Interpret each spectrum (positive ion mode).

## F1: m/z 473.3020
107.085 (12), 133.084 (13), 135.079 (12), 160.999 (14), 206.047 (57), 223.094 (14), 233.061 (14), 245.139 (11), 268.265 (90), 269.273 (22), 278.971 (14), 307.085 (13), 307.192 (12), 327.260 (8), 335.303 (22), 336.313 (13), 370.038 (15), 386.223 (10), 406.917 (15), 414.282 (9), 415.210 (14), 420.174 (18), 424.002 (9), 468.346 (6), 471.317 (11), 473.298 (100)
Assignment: Ion C22H46N2NaO5S+, likely [M+Na]+ of C22H46N2O5S; structure open. This ion alone may not settle the call. (p = 0.71). Observed at 5.3 min.

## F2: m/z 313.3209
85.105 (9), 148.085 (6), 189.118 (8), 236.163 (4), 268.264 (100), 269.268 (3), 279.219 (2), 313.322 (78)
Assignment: Ion C19H41N2O+, likely [M+H]+ of C19H40N2O; structure open. A better scan would help confirm this. (p = 0.77). Observed at 5.3 min.
Ranked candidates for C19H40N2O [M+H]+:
  N-[3-(dimethylamino)propyl]tetradecanamide, CCCCCCCCCCCCCC(=O)NCCCN(C)C 0.34
  N-[2-(dimethylamino)ethyl]pentadecanamide, CCCCCCCCCCCCCCC(=O)NCCN(C)C 0.08
  N-[3-(dimethylamino)propyl]-2-hexyloctanamide, CCCCCCC(CCCCCC)C(=O)NCCCN(C)C 0.03
  N-[2-(dimethylamino)ethyl]-N-methyltetradecanamide, CCCCCCCCCCCCCC(=O)N(C)CCN(C)C 0.03
  not listed 0.52

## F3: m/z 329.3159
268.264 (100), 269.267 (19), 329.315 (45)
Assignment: Likely N,N-dimethyl-3-(tetradecanoylamino)propan-1-amine oxide, CCCCCCCCCCCCCC(=O)NCCC[N+](C)(C)[O-] or a close isomer (C19H40N2O2, [M+H]+). (p = 0.74). Observed at 5.3 min.
Ranked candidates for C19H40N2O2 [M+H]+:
  N,N-dimethyl-3-(tetradecanoylamino)propan-1-amine oxide, CCCCCCCCCCCCCC(=O)NCCC[N+](C)(C)[O-] 0.74
  not listed 0.26

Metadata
Organism or sample type: Homo sapiens
Acquired on: maXis
Study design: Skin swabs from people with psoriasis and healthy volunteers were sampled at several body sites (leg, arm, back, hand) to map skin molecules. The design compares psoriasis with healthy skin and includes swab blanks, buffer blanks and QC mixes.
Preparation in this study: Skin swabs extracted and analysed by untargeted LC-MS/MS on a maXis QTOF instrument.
Material: skin swab
Clinical group: healthy
Dataset: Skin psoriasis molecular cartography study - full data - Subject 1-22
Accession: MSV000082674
